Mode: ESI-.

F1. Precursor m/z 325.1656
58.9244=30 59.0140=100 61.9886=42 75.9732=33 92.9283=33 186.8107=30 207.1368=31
Tentative composition C17H25O6-. A better scan would help confirm this. The spectrum may be mixed. Elutes at 41 s. CE 30.

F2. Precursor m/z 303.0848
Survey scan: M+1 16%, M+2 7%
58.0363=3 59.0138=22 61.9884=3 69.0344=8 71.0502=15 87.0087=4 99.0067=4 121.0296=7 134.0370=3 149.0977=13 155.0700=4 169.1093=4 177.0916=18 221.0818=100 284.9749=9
Not annotated. Elutes at 43 s. CE 30.

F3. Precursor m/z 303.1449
59.0138=42(C2H3O2-) 61.9883=5 69.0347=12(C4H5O-) 71.0503=14(C4H7O-) 87.0091=7(C3H3O3-) 147.0093=6 149.0977=10(C10H13O-) 177.0922=22(C11H13O2-) 221.0818=100(C12H13O4- (C2H10O3 lost)) 222.0864=7 225.0077=8 284.9758=12
Composition C14H23O7-; not identified further. A better scan would help confirm this. The spectrum may be mixed. Elutes at 42 s. CE 30.

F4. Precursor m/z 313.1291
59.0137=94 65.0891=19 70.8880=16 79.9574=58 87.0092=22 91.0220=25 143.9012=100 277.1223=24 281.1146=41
Tentative composition C15H21O7-. A better scan would help confirm this. Much of the strong signal is not assigned to this ion. The spectrum may be mixed. Elutes at 40 s. CE 30.

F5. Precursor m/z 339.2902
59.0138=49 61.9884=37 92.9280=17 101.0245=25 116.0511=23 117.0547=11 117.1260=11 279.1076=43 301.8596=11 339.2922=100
Tentative composition C21H39O3-. A better scan would help confirm this. The spectrum may be mixed. Elutes at 42 s. CE 30.

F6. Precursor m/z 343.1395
59.0140=100(C2H3O2-) 65.9725=23 83.0250=23 87.0089=20(C3H3O3-)
Tentative composition C16H23O8-. The spectrum may be mixed. Elutes at 43 s. CE 30.

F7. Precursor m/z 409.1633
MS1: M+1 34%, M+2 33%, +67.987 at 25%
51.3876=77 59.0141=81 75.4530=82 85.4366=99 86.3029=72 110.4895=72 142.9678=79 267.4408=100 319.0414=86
Tentative composition C18H30ClO8-. This ion alone may not settle the call. Much of the strong signal is not assigned to this ion. Elutes at 44 s. CE 30.

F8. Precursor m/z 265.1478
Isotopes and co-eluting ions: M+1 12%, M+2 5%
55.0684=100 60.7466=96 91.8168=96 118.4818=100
Tentative composition C12H25O4S-. A better scan would help confirm this. Much of the strong signal is not assigned to this ion. Elutes at 40 s. CE 30.

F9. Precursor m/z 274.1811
59.0137=46(C2H3O2-) 124.8410=17 274.1816=100(C17H24NO2- (precursor))
Tentative composition C17H24NO2-. A better scan would help confirm this. The spectrum may be mixed. Elutes at 42 s. CE 30.

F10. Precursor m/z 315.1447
54.7732=8 59.0138=100(C2H3O2-) 61.4057=10 63.1646=9 78.7174=11 87.0086=11(C3H3O3-) 164.4218=9
Tentative composition C15H23O7-. The spectrum may be mixed. Elutes at 45 s. CE 30.

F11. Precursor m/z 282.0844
138.8531=23 150.0425=100(C5H4N5O-) 182.1186=32 282.0855=49(C10H12N5O5- (precursor))
C10H12N5O5-; most likely C10H13N5O5 as [M-H]-. No structure assigned. A better scan would help confirm this. The spectrum may be mixed. Elutes at 40 s. CE 30.
Structure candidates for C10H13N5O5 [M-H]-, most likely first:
- Guanosine, Nc1nc2c(ncn2C2OC(CO)C(O)C2O)c(=O)[nH]1, p=11%
- Crotonoside, Nc1nc(O)nc2c1ncn2C1OC(CO)C(O)C1O, p=6%
- 9-pentofuranosyl-9H-purin-6-amine 1-oxide, N=c1c2ncn(C3OC(CO)C(O)C3O)c2ncn1O, p=4%
- other, p=79%

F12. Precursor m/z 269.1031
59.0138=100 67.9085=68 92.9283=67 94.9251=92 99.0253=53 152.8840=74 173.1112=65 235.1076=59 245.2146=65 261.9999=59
Tentative composition C13H17O6-. A better scan would help confirm this. The spectrum may be mixed. Elutes at 42 s. CE 30.

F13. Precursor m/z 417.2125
59.0138=100(C2H3O2-) 123.3199=31 157.9934=30 210.0853=31
Tentative composition C20H33O9-. A better scan would help confirm this. The spectrum may be mixed. Elutes at 42 s. CE 30.

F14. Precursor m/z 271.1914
59.0139=100(C2H3O2-) 87.0086=24(C3H3O3-) 94.9251=41 158.7971=23 201.7750=25 213.1497=26(C12H21O3- (C3H6O lost)) 217.9695=21 271.1925=68(C15H27O4- (precursor))
Composition C15H27O4-; not identified further. A better scan would help confirm this. The spectrum may be mixed. Elutes at 41 s. CE 30.

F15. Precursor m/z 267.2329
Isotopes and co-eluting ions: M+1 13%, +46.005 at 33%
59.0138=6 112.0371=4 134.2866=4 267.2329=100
Tentative composition C17H31O2-. This ion alone may not settle the call. Elutes at 43 s. CE 30.

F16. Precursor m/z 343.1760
51.0625=15 59.0137=100(C2H3O2-) 61.9882=32 73.0298=18(C3H5O2-) 262.2011=18 295.8395=14
Tentative composition C17H27O7-. The spectrum may be mixed. Elutes at 42 s. CE 30.

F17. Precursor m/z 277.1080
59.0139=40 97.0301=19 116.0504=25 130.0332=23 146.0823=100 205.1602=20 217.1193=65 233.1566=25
Composition C15H17O5-; not identified further. A better scan would help confirm this. Much of the strong signal is not assigned to this ion. The spectrum may be mixed. Elutes at 43 s. CE 30.

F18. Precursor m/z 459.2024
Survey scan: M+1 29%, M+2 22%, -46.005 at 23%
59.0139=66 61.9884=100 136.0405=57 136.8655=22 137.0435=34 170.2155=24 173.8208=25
Tentative composition C25H31O8-. A better scan would help confirm this. Much of the strong signal is not assigned to this ion. Elutes at 41 s. CE 30.

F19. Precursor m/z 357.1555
59.0138=100(C2H3O2-) 112.9859=44 113.0252=20(C5H5O3-) 134.0481=35 163.0609=24(C6H11O5-) 254.8589=21 277.1245=39
Tentative composition C17H25O8-. A better scan would help confirm this. The spectrum may be mixed. Elutes at 42 s. CE 30.

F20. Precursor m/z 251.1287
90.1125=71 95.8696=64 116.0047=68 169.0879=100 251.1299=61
Tentative composition C14H19O4-. A better scan would help confirm this. The spectrum may be mixed. Elutes at 44 s. CE 30.

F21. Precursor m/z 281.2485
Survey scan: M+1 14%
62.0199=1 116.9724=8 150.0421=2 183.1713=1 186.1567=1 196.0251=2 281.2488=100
Tentative composition C18H33O2-. A better scan would help confirm this. Elutes at 43 s. CE 30.

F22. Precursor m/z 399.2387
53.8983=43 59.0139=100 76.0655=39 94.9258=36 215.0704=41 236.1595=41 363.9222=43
Tentative composition C21H35O7-. A better scan would help confirm this. Much of the strong signal is not assigned to this ion. The spectrum may be mixed. Elutes at 42 s. CE 30.

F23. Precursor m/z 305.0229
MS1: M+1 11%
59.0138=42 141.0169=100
Reads as salt cluster ion (C8H12O8Na3-). A better scan would help confirm this. Elutes at 44 s. CE 30.

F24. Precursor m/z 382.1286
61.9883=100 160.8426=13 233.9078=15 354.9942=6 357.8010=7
Tentative formulas, best first: C21H20NO6- (score 0.28, explains 44%). Elutes at 41 s. CE 30.

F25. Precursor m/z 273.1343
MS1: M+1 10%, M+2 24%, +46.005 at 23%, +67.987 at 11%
59.0138=100(C2H3O2-) 152.0419=14 214.9121=15 243.0169=17 273.1341=23(C13H21O6- (precursor))
Tentative composition C13H21O6-. Elutes at 44 s. CE 30.

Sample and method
Species: Caenorhabditis elegans
Mass spectrometer: Thermo Orbitrap ID-X Tribrid
This injection: medium: NGM plates with OP50, 51 mM NaCl; material: whole worms (day 1 adults); genotype: osm-8(dr170) ptr-23(dr180) double mutant; method: negative mode lipidomics, C18; time: day 1 adult; sample source: C.Elegans tissue
Dataset: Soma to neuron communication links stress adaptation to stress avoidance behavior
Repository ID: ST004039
